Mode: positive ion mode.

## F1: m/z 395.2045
<p m="74.096" h="13"/>; <p m="81.070" h="3"/>; <p m="93.070" h="3"/>; <p m="95.085" h="6"/> "C7H11+"; <p m="107.085" h="4"/> "C8H11+";
<p m="109.101" h="3"/>; <p m="119.085" h="3"/>; <p m="121.101" h="4"/>; <p m="123.044" h="3"/>; <p m="133.101" h="4"/>;
<p m="137.059" h="11"/> "C8H9O2+"; <p m="145.101" h="4"/>; <p m="151.075" h="8"/> "C9H11O2+"; <p m="161.059" h="6"/> "C10H9O2+"; <p m="179.070" h="25"/> "C10H11O3+";
<p m="197.080" h="100"/> "C10H13O4+ (loss of C11H18O3)"; <p m="198.084" h="6"/>; <p m="198.112" h="5"/>; <p m="215.090" h="12"/> "C10H15O5+ (loss of C11H16O2)"; <p m="247.132" h="10"/> "C15H19O3+ (loss of C6H12O4)";
<p m="341.173" h="4"/> "C21H25O4+ (loss of 3 H2O)"; <p m="359.184" h="5"/> "C21H27O5+ (loss of 2 H2O)"
Call: C21H31O7+; most likely C21H30O7 as [M+H]+. No structure assigned. This scan alone may not settle the call. Retention 248 s.
Chance of each structure for C21H30O7 [M+H]+: Emerone C, Cc1oc(=O)c2c(c1C)OC1(C)C(C2)C(C)C(C)(O)OC1C(O)C(=O)C(C)C 0.28; not listed 0.72

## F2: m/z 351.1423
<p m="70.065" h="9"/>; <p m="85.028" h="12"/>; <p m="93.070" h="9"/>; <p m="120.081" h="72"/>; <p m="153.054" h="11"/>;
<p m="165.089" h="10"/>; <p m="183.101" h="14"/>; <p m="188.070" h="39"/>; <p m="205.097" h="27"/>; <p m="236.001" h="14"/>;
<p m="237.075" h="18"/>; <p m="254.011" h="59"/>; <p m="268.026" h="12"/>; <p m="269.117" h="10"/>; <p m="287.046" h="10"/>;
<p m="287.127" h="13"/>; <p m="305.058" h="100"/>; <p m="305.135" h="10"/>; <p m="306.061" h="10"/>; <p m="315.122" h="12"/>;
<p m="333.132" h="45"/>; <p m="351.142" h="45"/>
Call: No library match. No confident formula. Mass differences fit H2O to 333.132, 2 H2O to 315.122, CH2O2 + H2O to 287.127. Small ions: 153.054 C8H9O3+, 120.081 C8H10N+, 93.070 C7H9+, 85.028 C4H5O2+, 70.065 C4H8N+. Possible markers: 120.081 (phenylalanine immonium). Retention 200 s.

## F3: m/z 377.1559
<p m="95.087" h="1"/>; <p m="109.103" h="1"/>; <p m="123.046" h="2"/>; <p m="145.103" h="2"/>; <p m="163.072" h="4"/> "C8H12NaO2+";
<p m="173.132" h="1"/> "C13H17+"; <p m="177.088" h="8"/> "C9H14NaO2+"; <p m="201.127" h="2"/> "C14H17O+ (loss of C4H9NaO6)"; <p m="207.098" h="9"/> "C10H16NaO3+ (loss of C8H10O4)"; <p m="219.137" h="2"/> "C14H19O2+ (loss of C4H7NaO5)";
<p m="245.115" h="1"/>; <p m="269.135" h="2"/> "C12H22NaO5+ (loss of C6H4O2)"; <p m="275.125" h="5"/> "C14H20NaO4+ (loss of C4H6O3)"; <p m="283.151" h="2"/>; <p m="295.168" h="1"/>;
<p m="313.180" h="1"/>; <p m="323.163" h="2"/>; <p m="341.174" h="4"/>; <p m="359.145" h="20"/> "C18H24NaO6+ (loss of H2O)"; <p m="359.184" h="3"/>;
<p m="360.149" h="2"/>; <p m="377.156" h="100"/> "C18H26NaO7+ (precursor)"
Call: C18H26NaO7+; most likely C18H26O7 as [M+Na]+. No structure assigned. Retention 233 s.

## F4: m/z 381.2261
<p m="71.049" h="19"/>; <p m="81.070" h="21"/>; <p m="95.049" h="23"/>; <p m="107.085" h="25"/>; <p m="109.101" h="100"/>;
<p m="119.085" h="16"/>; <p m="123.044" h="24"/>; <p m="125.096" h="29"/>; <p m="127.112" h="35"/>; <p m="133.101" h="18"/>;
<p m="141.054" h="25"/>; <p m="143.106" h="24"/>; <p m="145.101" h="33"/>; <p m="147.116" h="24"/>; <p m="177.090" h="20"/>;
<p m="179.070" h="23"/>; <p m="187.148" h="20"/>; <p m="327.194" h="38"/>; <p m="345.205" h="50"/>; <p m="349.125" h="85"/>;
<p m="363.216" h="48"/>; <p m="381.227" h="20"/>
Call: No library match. No confident formula. Mass differences fit H2O to 363.216, 2 H2O to 345.205, 3 H2O to 327.194. Small ions: 147.116 C11H15+, 145.101 C11H13+, 143.106 C8H15O2+, 141.054 C7H9O3+, 133.101 C10H13+, 127.112 C8H15O+, 125.096 C8H13O+, 123.044 C7H7O2+, 119.085 C9H11+, 109.101 C8H13+, 107.085 C8H11+, 95.049 C6H7O+, 81.070 C6H9+, 71.049 C4H7O+. Retention 204 s.

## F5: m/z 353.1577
<p m="74.096" h="19"/>; <p m="112.039" h="23"/>; <p m="137.059" h="15"/> "C8H9O2+"; <p m="140.032" h="17"/>; <p m="151.075" h="17"/> "C9H11O2+";
<p m="161.096" h="15"/> "C11H13O+ (loss of C7H12O6)"; <p m="175.111" h="16"/> "C12H15O+ (loss of C6H10O6)"; <p m="177.090" h="16"/> "C11H13O2+ (loss of C7H12O5)"; <p m="177.127" h="14"/> "C12H17O+ (loss of C6H8O6)"; <p m="179.070" h="40"/> "C10H11O3+ (loss of C8H14O4)";
<p m="191.106" h="14"/> "C12H15O2+ (loss of C6H10O5)"; <p m="197.080" h="100"/> "C10H13O4+ (loss of C8H12O3)"; <p m="239.102" h="16"/>; <p m="241.085" h="26"/> "C15H13O3+ (loss of C3H12O4)"; <p m="253.121" h="19"/> "C17H17O2+ (loss of CH8O5)";
<p m="271.132" h="20"/> "C17H19O3+ (loss of CH6O4)"; <p m="299.092" h="17"/>; <p m="299.128" h="23"/>; <p m="317.102" h="21"/>; <p m="317.139" h="26"/> "C18H21O5+ (loss of 2 H2O)";
<p m="335.147" h="23"/> "C18H23O6+ (loss of H2O)"; <p m="353.158" h="40"/> "C18H25O7+ (precursor)"
Call: Best ion formula, uncertain: C18H25O7+. Retention 195 s.

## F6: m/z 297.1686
<p m="81.070" h="18"/> "C6H9+"; <p m="93.070" h="28"/> "C7H9+"; <p m="95.085" h="15"/> "C7H11+"; <p m="97.065" h="13"/> "C6H9O+"; <p m="99.080" h="10"/> "C6H11O+ (loss of C10H14O4)";
<p m="107.085" h="18"/> "C8H11+ (loss of C8H14O5)"; <p m="121.064" h="19"/> "C8H9O+ (loss of C8H16O4)"; <p m="125.096" h="11"/> "C8H13O+ (loss of C8H12O4)"; <p m="133.101" h="10"/> "C10H13+ (loss of C6H12O5)"; <p m="135.080" h="10"/> "C9H11O+ (loss of C7H14O4)";
<p m="139.075" h="100"/> "C8H11O2+ (loss of C8H14O3)"; <p m="141.091" h="16"/> "C8H13O2+ (loss of C8H12O3)"; <p m="173.095" h="11"/>; <p m="173.132" h="10"/> "C13H17+ (loss of C3H8O5)"; <p m="191.106" h="10"/> "C12H15O2+ (loss of C4H10O3)";
<p m="215.142" h="19"/> "C15H19O+ (loss of CH6O4)"; <p m="219.137" h="16"/> "C14H19O2+ (loss of C2H6O3)"; <p m="233.152" h="17"/> "C15H21O2+ (loss of CH2O2 + H2O)"; <p m="243.137" h="12"/> "C16H19O2+ (loss of 3 H2O)"; <p m="257.041" h="27"/>;
<p m="261.148" h="29"/> "C16H21O3+ (loss of 2 H2O)"; <p m="279.163" h="16"/>
Call: C16H25O5+; most likely C16H24O5 as [M+H]+. No structure assigned. Retention 228 s.

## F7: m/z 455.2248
<p m="193.058" h="1"/>; <p m="208.069" h="1"/>; <p m="246.121" h="1"/>; <p m="250.151" h="1"/>; <p m="260.136" h="1"/>;
<p m="292.126" h="1"/>; <p m="306.141" h="3"/> "C13H21N3NaO4+ (loss of C9H11NO)"; <p m="313.162" h="12"/> "C15H22N4NaO2+ (loss of C7H10O3)"; <p m="314.167" h="1"/>; <p m="321.189" h="5"/> "C14H26N4NaO3+ (loss of C8H6O2)";
<p m="331.173" h="16"/> "C15H24N4NaO3+ (loss of C7H8O2)"; <p m="332.176" h="2"/>; <p m="349.183" h="37"/> "C15H26N4NaO4+ (loss of C7H6O)"; <p m="350.186" h="4"/>; <p m="437.214" h="1"/>;
<p m="455.225" h="100"/> "C22H32N4NaO5+ (precursor)"
Call: Tentatively CC(C)CC1NC(=O)C(C)N(C)C(=O)CNC(=O)C(C(O)c2ccccc2)N(C)C1=O or a related isomer (C22H32N4O5, [M+Na]+). Retention 251 s.
Chance of each structure for C22H32N4O5 [M+Na]+: CC(C)CC1NC(=O)C(C)N(C)C(=O)CNC(=O)C(C(O)c2ccccc2)N(C)C1=O 0.52; not listed 0.48

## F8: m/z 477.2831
<p m="67.053" h="13"/>; <p m="85.063" h="57"/>; <p m="95.047" h="13"/>; <p m="113.058" h="52"/>; <p m="137.096" h="22"/> "C9H13O+";
<p m="161.096" h="12"/> "C11H13O+"; <p m="187.111" h="15"/> "C13H15O+"; <p m="198.112" h="17"/>; <p m="263.142" h="15"/>; <p m="281.153" h="23"/>;
<p m="293.189" h="37"/>; <p m="311.200" h="44"/> "C21H27O2+ (loss of C6H14O5)"; <p m="329.212" h="18"/>; <p m="387.230" h="14"/> "C27H31O2+ (loss of H10O5)"; <p m="401.231" h="25"/> "C24H33O5+ (loss of C3H8O2)";
<p m="405.241" h="37"/> "C27H33O3+ (loss of H8O4)"; <p m="423.252" h="44"/> "C27H35O4+ (loss of 3 H2O)"; <p m="441.262" h="81"/> "C27H37O5+ (loss of 2 H2O)"; <p m="442.265" h="13"/>; <p m="459.272" h="99"/> "C27H39O6+ (loss of H2O)";
<p m="460.276" h="16"/>; <p m="477.283" h="100"/> "C27H41O7+ (precursor)"
Call: C27H41O7+; most likely C27H40O7 as [M+H]+. No structure assigned. Retention 242 s.

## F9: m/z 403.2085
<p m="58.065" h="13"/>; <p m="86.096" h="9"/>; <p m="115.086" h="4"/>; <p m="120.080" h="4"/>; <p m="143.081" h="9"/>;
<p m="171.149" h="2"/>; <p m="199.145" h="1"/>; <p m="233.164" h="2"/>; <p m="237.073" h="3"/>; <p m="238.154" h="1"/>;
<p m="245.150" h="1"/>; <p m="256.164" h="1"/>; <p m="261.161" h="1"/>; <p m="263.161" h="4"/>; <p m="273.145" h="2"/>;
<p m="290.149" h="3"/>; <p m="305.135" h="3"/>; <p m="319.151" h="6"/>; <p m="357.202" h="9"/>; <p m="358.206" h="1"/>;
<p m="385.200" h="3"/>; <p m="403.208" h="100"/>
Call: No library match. Ranked ion formulas (unconfirmed): C19H27N6O4+ (87% of fragment height). Mass differences fit CH2O2 to 357.202. Small ions: 171.149 C9H19N2O+, 143.081 C6H11N2O2+, 120.080 C8H10N+, 115.086 C5H11N2O+, 86.096 C5H12N+, 58.065 C3H8N+. Possible markers: 120.080 (phenylalanine immonium), 86.096 (leucine or isoleucine immonium). Retention 246 s.

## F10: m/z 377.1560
<p m="70.065" h="2"/>; <p m="86.096" h="2"/>; <p m="116.070" h="3"/>; <p m="145.101" h="2"/> "C11H13+"; <p m="157.101" h="1"/> "C12H13+";
<p m="173.096" h="2"/> "C12H13O+"; <p m="175.087" h="1"/>; <p m="201.127" h="1"/> "C14H17O+ (loss of C4H9NaO6)"; <p m="215.142" h="1"/> "C15H19O+ (loss of C3H7NaO6)"; <p m="221.092" h="1"/>;
<p m="222.112" h="1"/>; <p m="249.123" h="3"/>; <p m="303.133" h="2"/>; <p m="321.143" h="3"/>; <p m="322.147" h="1"/>;
<p m="323.163" h="1"/>; <p m="331.151" h="21"/> "C17H24NaO5+ (loss of CH2O2)"; <p m="332.154" h="2"/>; <p m="341.173" h="2"/>; <p m="359.145" h="6"/> "C18H24NaO6+ (loss of H2O)";
<p m="359.185" h="2"/>; <p m="377.156" h="100"/> "C18H26NaO7+ (precursor)"
Call: Best ion formula, uncertain: C18H26NaO7+. Retention 194 s.

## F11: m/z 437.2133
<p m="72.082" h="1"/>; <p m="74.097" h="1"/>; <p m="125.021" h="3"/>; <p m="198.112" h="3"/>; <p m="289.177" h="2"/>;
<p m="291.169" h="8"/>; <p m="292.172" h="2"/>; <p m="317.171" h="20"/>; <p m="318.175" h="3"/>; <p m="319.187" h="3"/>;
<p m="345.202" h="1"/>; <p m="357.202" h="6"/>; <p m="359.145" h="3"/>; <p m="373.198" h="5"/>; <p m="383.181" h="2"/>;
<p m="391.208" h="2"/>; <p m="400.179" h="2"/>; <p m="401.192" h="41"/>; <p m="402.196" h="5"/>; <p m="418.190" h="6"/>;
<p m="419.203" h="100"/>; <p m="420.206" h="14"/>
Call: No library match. No confident formula. Mass differences fit H2O to 419.203, 2 H2O to 401.192. Retention 235 s.

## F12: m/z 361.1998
<p m="95.049" h="17"/> "C6H7O+"; <p m="107.085" h="19"/> "C8H11+"; <p m="109.101" h="10"/> "C8H13+"; <p m="119.085" h="24"/> "C9H11+"; <p m="123.044" h="18"/> "C7H7O2+";
<p m="133.101" h="18"/> "C10H13+"; <p m="141.054" h="11"/> "C7H9O3+"; <p m="145.101" h="23"/> "C11H13+"; <p m="147.116" h="20"/> "C11H15+"; <p m="157.101" h="16"/> "C12H13+";
<p m="159.116" h="11"/> "C12H15+"; <p m="185.132" h="16"/> "C14H17+ (loss of C7H12O5)"; <p m="203.143" h="33"/> "C14H19O+ (loss of C7H10O4)"; <p m="221.153" h="37"/> "C14H21O2+ (loss of C7H8O3)"; <p m="279.174" h="11"/> "C20H23O+ (loss of CH6O4)";
<p m="297.184" h="14"/> "C20H25O2+ (loss of CH2O2 + H2O)"; <p m="307.168" h="19"/> "C21H23O2+ (loss of 3 H2O)"; <p m="325.179" h="37"/> "C21H25O3+ (loss of 2 H2O)"; <p m="343.150" h="100"/>; <p m="343.190" h="41"/> "C21H27O4+ (loss of H2O)";
<p m="344.154" h="12"/>; <p m="361.201" h="44"/> "C21H29O5+ (precursor)"
Call: C21H29O5+; most likely C21H28O5 as [M+H]+. No structure assigned. Retention 218 s.

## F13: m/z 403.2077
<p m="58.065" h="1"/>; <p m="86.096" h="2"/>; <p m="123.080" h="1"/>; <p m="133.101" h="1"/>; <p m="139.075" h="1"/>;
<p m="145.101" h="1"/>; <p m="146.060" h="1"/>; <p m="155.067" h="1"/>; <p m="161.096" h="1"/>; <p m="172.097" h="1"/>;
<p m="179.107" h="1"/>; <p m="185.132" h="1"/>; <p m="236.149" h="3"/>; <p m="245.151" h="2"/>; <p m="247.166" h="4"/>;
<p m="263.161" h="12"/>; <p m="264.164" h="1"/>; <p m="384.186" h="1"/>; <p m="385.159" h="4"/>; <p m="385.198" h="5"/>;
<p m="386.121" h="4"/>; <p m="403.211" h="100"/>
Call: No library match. No confident formula. Mass differences fit H2O to 385.198. Small ions: 172.097 C8H14NO3+, 145.101 C11H13+, 133.101 C10H13+, 123.080 C8H11O+, 86.096 C5H12N+, 58.065 C3H8N+. Possible markers: 86.096 (leucine or isoleucine immonium). Retention 225 s.

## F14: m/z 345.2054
<p m="81.070" h="17"/> "C6H9+"; <p m="85.028" h="13"/> "C4H5O2+"; <p m="95.049" h="18"/> "C6H7O+"; <p m="107.085" h="19"/> "C8H11+"; <p m="109.101" h="35"/> "C8H13+";
<p m="119.085" h="16"/> "C9H11+"; <p m="123.044" h="23"/> "C7H7O2+"; <p m="141.054" h="18"/> "C7H9O3+"; <p m="145.101" h="53"/> "C11H13+"; <p m="147.116" h="30"/> "C11H15+ (loss of C10H14O4)";
<p m="157.101" h="26"/> "C12H13+ (loss of C9H16O4)"; <p m="159.116" h="32"/> "C12H15+ (loss of C9H14O4)"; <p m="163.072" h="42"/>; <p m="177.088" h="100"/>; <p m="185.132" h="15"/> "C14H17+ (loss of C7H12O4)";
<p m="187.148" h="55"/> "C14H19+ (loss of C7H10O4)"; <p m="199.148" h="46"/> "C15H19+ (loss of C6H10O4)"; <p m="201.163" h="50"/> "C15H21+ (loss of C6H8O4)"; <p m="207.099" h="52"/>; <p m="309.184" h="23"/> "C21H25O2+ (loss of 2 H2O)";
<p m="327.194" h="57"/> "C21H27O3+ (loss of H2O)"; <p m="345.205" h="98"/> "C21H29O4+ (precursor)"
Call: Composition C21H29O4+; not identified further. Retention 240 s.

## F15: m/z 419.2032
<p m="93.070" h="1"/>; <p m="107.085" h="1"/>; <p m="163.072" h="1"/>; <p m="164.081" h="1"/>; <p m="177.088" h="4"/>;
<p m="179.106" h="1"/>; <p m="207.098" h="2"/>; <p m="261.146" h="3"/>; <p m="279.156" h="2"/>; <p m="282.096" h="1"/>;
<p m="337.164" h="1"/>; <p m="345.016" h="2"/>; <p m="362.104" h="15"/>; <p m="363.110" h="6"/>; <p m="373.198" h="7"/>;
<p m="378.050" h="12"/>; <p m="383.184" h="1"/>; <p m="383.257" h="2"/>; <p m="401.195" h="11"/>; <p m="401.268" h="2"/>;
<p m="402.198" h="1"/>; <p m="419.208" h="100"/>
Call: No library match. No confident formula. Mass differences fit CH2O2 to 373.198. Small ions: 107.085 C8H11+, 93.070 C7H9+. Retention 217 s.

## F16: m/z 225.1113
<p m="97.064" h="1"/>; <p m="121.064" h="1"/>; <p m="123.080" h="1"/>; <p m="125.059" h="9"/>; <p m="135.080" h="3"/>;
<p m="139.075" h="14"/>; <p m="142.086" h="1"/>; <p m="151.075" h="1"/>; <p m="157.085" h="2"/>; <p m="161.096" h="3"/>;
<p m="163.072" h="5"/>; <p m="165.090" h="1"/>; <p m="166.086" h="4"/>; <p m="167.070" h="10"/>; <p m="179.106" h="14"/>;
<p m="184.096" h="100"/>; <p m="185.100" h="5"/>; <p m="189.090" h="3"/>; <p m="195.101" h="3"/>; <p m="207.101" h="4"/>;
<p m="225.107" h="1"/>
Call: C12H17O4+; most likely C12H16O4 as [M+H]+. No structure assigned. Much of the strong signal is not assigned to this ion. Retention 194 s.

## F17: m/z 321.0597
<p m="154.086" h="6"/>; <p m="161.096" h="9"/>; <p m="163.111" h="8"/>; <p m="175.075" h="6"/> "C11H11O2+ (loss of C4H2O6)"; <p m="175.111" h="5"/>;
<p m="177.054" h="9"/> "C10H9O3+ (loss of C5H4O5)"; <p m="191.070" h="7"/> "C11H11O3+ (loss of C4H2O5)"; <p m="203.070" h="9"/> "C12H11O3+ (loss of C3H2O5)"; <p m="204.078" h="9"/>; <p m="205.085" h="9"/> "C12H13O3+ (loss of C3O5)";
<p m="229.049" h="7"/> "C13H9O4+ (loss of C2H4O4)"; <p m="231.065" h="100"/> "C13H11O4+ (loss of C2H2O4)"; <p m="232.068" h="7"/>; <p m="233.080" h="7"/> "C13H13O4+ (loss of C2O4)"; <p m="257.044" h="6"/> "C14H9O5+ (loss of CH2O2 + H2O)";
<p m="267.137" h="7"/>; <p m="275.054" h="5"/> "C14H11O6+ (loss of CH2O2)"; <p m="277.070" h="39"/> "C14H13O6+ (loss of CO2)"; <p m="285.148" h="10"/>; <p m="303.049" h="32"/> "C15H11O7+ (loss of H2O)";
<p m="303.158" h="11"/>; <p m="321.059" h="35"/> "C15H13O8+ (precursor)"
Call: Tentatively alternarian acid, COc1cc(O)c(C(=O)O)c(-c2c(C)cc(C(=O)O)oc2=O)c1 or a related isomer (C15H12O8, [M+H]+). Retention 226 s.
Chance of each structure for C15H12O8 [M+H]+: alternarian acid, COc1cc(O)c(C(=O)O)c(-c2c(C)cc(C(=O)O)oc2=O)c1 0.10; Alternatain B, COc1cc(O)c(C(=O)O)c(-c2cc(=O)oc(C(=O)O)c2C)c1 0.05; not listed 0.85

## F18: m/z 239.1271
<p m="99.044" h="17"/> "C5H7O2+ (loss of C8H12O2)"; <p m="119.085" h="12"/> "C9H11+ (loss of C4H8O4)"; <p m="125.023" h="5"/> "C6H5O3+ (loss of C7H14O)"; <p m="125.059" h="3"/>; <p m="133.101" h="21"/> "C10H13+ (loss of C3H6O4)";
<p m="139.039" h="4"/>; <p m="142.049" h="4"/>; <p m="143.085" h="3"/>; <p m="147.116" h="8"/> "C11H15+ (loss of C2H4O4)"; <p m="153.091" h="10"/> "C9H13O2+ (loss of C4H6O2)";
<p m="157.101" h="7"/> "C12H13+ (loss of CH6O4)"; <p m="161.096" h="29"/> "C11H13O+ (loss of C2H6O3)"; <p m="175.111" h="38"/> "C12H15O+ (loss of CH2O2 + H2O)"; <p m="177.127" h="7"/> "C12H17O+ (loss of CH2O3)"; <p m="179.106" h="7"/> "C11H15O2+ (loss of C2H4O2)";
<p m="180.101" h="3"/>; <p m="181.085" h="6"/> "C10H13O3+ (loss of C3H6O)"; <p m="193.122" h="19"/> "C12H17O2+ (loss of CH2O2)"; <p m="198.112" h="100"/>; <p m="199.115" h="6"/>;
<p m="203.106" h="24"/> "C13H15O2+ (loss of 2 H2O)"; <p m="221.117" h="24"/> "C13H17O3+ (loss of H2O)"
Call: C13H19O4+; most likely C13H18O4 as [M+H]+. No structure assigned. Retention 241 s.

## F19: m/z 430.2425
<p m="58.065" h="25"/> "C3H8N+"; <p m="84.081" h="15"/> "C5H10N+ tetrahydropyridinium (piperidine type)"; <p m="115.039" h="13"/> "C5H7O3+ from *C(=O)CCC(=O)OC"; <p m="123.117" h="26"/> "C9H15+"; <p m="151.075" h="14"/> "C9H11O2+";
<p m="159.065" h="22"/> "C7H11O4+ from *CCOC(=O)CCC(=O)OC"; <p m="159.116" h="12"/> "C12H15+"; <p m="173.096" h="13"/> "C12H13O+"; <p m="214.107" h="15"/> "C10H16NO4+"; <p m="215.141" h="17"/>;
<p m="216.123" h="100"/> "C10H18NO4+"; <p m="233.153" h="27"/> "C15H21O2+ (loss of C6H15NO6)"; <p m="243.137" h="19"/>; <p m="261.148" h="19"/>; <p m="285.148" h="16"/> "C18H21O3+ (loss of C3H15NO5)";
<p m="295.168" h="13"/> "C20H23O2+ (loss of CH13NO6)"; <p m="323.163" h="22"/>; <p m="328.164" h="12"/>; <p m="341.173" h="39"/> "C21H25O4+ (loss of H11NO4)"; <p m="359.184" h="31"/> "C21H27O5+ (loss of H9NO3)";
<p m="377.195" h="42"/> "C21H29O6+ (loss of 2 H2O + NH3)"; <p m="430.243" h="34"/> "C21H36NO8+ (precursor)"
Call: Likely COC(=O)CCC(=O)OCCN1C(C)(C)CC(OC(=O)CCC(=O)OC)CC1(C)C (C21H35NO8, [M+H]+). This scan alone may not settle the call. Retention 209 s.
Chance of each structure for C21H35NO8 [M+H]+: COC(=O)CCC(=O)OCCN1C(C)(C)CC(OC(=O)CCC(=O)OC)CC1(C)C 0.72; not listed 0.28

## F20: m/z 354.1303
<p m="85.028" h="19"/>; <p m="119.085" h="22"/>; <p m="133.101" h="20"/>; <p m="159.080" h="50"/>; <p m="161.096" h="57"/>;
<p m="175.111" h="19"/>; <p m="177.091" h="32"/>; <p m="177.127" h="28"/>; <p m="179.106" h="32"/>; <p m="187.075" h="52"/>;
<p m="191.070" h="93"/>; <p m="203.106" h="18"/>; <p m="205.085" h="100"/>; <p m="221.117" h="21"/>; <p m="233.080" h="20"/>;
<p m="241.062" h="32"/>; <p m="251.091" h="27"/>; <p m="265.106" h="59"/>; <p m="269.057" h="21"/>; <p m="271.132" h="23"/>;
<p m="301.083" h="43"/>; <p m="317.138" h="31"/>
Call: Reads as calcium adduct ion (CaC11H26N2O8+). Retention 228 s.

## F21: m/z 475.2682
<p m="85.064" h="6"/> "C5H9O+"; <p m="116.107" h="9"/>; <p m="123.080" h="8"/> "C8H11O+"; <p m="123.116" h="8"/> "C9H15+"; <p m="149.096" h="12"/> "C10H13O+";
<p m="173.096" h="6"/> "C12H13O+"; <p m="189.091" h="5"/> "C12H13O2+"; <p m="227.142" h="9"/> "C16H19O+"; <p m="245.153" h="5"/> "C16H21O2+"; <p m="260.148" h="17"/>;
<p m="307.168" h="10"/>; <p m="325.179" h="20"/> "C21H25O3+ (loss of C6H14O4)"; <p m="343.189" h="16"/> "C21H27O4+ (loss of C6H12O3)"; <p m="371.184" h="8"/> "C22H27O5+ (loss of C5H12O2)"; <p m="403.225" h="12"/> "C27H31O3+ (loss of H8O4)";
<p m="421.236" h="39"/> "C27H33O4+ (loss of 3 H2O)"; <p m="422.239" h="7"/>; <p m="439.246" h="100"/> "C27H35O5+ (loss of 2 H2O)"; <p m="440.250" h="18"/>; <p m="457.257" h="34"/> "C27H37O6+ (loss of H2O)";
<p m="458.260" h="6"/>; <p m="475.268" h="39"/> "C27H39O7+ (precursor)"
Call: Best ion formula, uncertain: C27H39O7+. Retention 220 s.

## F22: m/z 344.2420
<p m="81.070" h="10"/> "C6H9+"; <p m="86.096" h="6"/> "C5H12N+"; <p m="95.085" h="6"/> "C7H11+"; <p m="102.091" h="100"/> "C5H12NO+"; <p m="107.085" h="6"/> "C8H11+";
<p m="109.101" h="9"/> "C8H13+"; <p m="119.085" h="6"/> "C9H11+"; <p m="123.117" h="19"/> "C9H15+"; <p m="145.101" h="11"/> "C11H13+ (loss of C7H21NO5)"; <p m="147.116" h="8"/> "C11H15+ (loss of C7H19NO5)";
<p m="157.101" h="9"/> "C12H13+ (loss of C6H21NO5)"; <p m="163.073" h="7"/>; <p m="177.088" h="12"/>; <p m="185.132" h="7"/> "C14H17+ (loss of C4H17NO5)"; <p m="187.148" h="6"/> "C14H19+ (loss of C4H15NO5)";
<p m="199.148" h="8"/> "C15H19+ (loss of C3H15NO5)"; <p m="207.099" h="7"/>; <p m="231.065" h="8"/>; <p m="303.049" h="9"/>; <p m="309.131" h="6"/>;
<p m="327.194" h="12"/>; <p m="344.242" h="62"/> "C18H34NO5+ (precursor)"
Call: C18H34NO5+; most likely C18H33NO5 as [M+H]+. No structure assigned. Likely class: Fatty Acyls. This scan alone may not settle the call. Retention 204 s.
Chance of each structure for C18H33NO5 [M+H]+: CC(C)OC(=O)CCC(=O)OCCN1C(C)(C)CC(O)CC1(C)C (in silico) 0.07; COC(C)C(=O)CCC(=O)OCCN1C(C)(C)CC(O)CC1(C)C 0.05; CCCOC(=O)CCC(=O)OCCN1C(C)(C)CC(O)CC1(C)C (in silico) 0.04; not listed 0.84

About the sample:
Species: Alternaria
MS platform: Q Exactive
Run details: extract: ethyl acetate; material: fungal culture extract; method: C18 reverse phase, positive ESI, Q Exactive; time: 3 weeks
Title: Chemical and Genetic Fungal Diversity
